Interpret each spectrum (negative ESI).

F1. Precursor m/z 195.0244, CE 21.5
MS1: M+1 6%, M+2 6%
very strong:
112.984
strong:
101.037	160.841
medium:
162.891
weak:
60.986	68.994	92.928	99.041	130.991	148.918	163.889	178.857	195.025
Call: Likely inorganic or metal-containing ion. Estimated probability 0.80. tR 35.9 min.

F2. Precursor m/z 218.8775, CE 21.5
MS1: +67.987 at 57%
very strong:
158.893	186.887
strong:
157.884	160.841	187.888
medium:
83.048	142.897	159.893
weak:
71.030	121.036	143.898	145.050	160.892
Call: Likely inorganic or metal-containing ion. Estimated probability 0.80. tR 35.9 min.

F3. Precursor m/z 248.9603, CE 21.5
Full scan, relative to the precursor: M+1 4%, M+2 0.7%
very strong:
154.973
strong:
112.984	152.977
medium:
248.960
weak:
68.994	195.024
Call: Likely inorganic or metal-containing ion. Estimated probability 0.80. tR 35.9 min.

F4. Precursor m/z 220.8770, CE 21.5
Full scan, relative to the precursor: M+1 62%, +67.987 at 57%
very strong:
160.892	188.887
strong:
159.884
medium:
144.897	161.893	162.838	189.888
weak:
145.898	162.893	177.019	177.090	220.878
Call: Likely inorganic or metal-containing ion. Estimated probability 0.80. tR 35.9 min.

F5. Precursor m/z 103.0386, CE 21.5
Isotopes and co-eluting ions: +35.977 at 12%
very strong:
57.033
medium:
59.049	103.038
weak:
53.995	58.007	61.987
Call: Neutral losses: CO2 to 59.049, CH2O2 to 57.033. Formula: undetermined. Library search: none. tR 35.9 min.

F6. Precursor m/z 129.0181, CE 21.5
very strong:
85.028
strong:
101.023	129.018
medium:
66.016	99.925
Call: Likely inorganic or metal-containing ion. A better scan would help confirm this. Estimated probability 0.78. The spectrum may be mixed. tR 35.9 min.

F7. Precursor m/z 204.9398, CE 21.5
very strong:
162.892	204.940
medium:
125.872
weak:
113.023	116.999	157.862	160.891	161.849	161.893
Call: Likely inorganic or metal-containing ion. Estimated probability 0.80. tR 35.9 min.

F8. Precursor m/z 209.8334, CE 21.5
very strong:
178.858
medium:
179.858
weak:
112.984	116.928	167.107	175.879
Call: Likely inorganic or metal-containing ion. Estimated probability 0.80. The spectrum may be mixed. tR 35.9 min.

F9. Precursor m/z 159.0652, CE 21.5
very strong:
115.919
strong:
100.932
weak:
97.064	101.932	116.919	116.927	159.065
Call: Likely inorganic or metal-containing ion. Estimated probability 0.80. The spectrum may be mixed. tR 35.9 min.

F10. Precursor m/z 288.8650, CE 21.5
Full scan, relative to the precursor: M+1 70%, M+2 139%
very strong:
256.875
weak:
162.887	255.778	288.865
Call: Likely inorganic or metal-containing ion. A better scan would help confirm this. Estimated probability 0.78. tR 35.9 min.

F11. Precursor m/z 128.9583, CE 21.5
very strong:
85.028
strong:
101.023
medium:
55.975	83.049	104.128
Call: Likely inorganic or metal-containing ion. A better scan would help confirm this. Estimated probability 0.78. The spectrum may be mixed. tR 35.9 min.

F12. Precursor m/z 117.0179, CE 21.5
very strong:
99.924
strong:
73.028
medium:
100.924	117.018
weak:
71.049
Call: Likely inorganic or metal-containing ion. Estimated probability 0.80. The spectrum may be mixed. tR 35.9 min.

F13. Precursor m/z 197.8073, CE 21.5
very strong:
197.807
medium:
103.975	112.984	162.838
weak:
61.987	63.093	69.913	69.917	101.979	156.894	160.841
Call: Likely inorganic or metal-containing ion. Estimated probability 0.80. tR 35.9 min.

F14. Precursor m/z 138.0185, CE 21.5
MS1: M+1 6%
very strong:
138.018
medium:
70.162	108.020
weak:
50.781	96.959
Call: Likely inorganic or metal-containing ion. A better scan would help confirm this. Estimated probability 0.78. tR 35.9 min.

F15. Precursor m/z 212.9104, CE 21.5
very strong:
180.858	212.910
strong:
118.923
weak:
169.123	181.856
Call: Likely inorganic or metal-containing ion. Estimated probability 0.80. The spectrum may be mixed. tR 35.9 min.

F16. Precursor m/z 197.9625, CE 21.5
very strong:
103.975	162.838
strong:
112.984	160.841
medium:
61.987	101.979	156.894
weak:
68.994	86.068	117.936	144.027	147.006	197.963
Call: Likely inorganic or metal-containing ion. A better scan would help confirm this. Estimated probability 0.78. The spectrum may be mixed. tR 35.9 min.

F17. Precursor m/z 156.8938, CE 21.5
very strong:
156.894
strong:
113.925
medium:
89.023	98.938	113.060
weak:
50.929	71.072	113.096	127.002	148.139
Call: Likely inorganic or metal-containing ion. Estimated probability 0.80. The spectrum may be mixed. tR 35.9 min.

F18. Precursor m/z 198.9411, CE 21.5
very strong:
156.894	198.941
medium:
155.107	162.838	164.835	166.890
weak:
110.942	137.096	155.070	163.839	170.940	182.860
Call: Likely inorganic or metal-containing ion. Estimated probability 0.80. The spectrum may be mixed. tR 36.0 min.

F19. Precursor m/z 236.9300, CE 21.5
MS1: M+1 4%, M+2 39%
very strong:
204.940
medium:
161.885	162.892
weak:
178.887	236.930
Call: Likely inorganic or metal-containing ion. Estimated probability 0.80. tR 36.0 min.

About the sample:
Organism or sample type: Solanum lycopersicum
Acquired on: Thermo Q Exactive Plus Orbitrap
Study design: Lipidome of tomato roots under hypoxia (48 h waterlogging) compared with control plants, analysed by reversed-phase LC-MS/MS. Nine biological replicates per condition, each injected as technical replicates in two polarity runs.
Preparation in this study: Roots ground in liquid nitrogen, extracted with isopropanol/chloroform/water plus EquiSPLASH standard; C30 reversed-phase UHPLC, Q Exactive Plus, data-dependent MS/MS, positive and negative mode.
Run details: extract: isopropanol/chloroform/methanol lipid extraction; method: C30 reversed phase, negative mode; treatment: control (no waterlogging); strain: Moneymaker; material: roots
Study: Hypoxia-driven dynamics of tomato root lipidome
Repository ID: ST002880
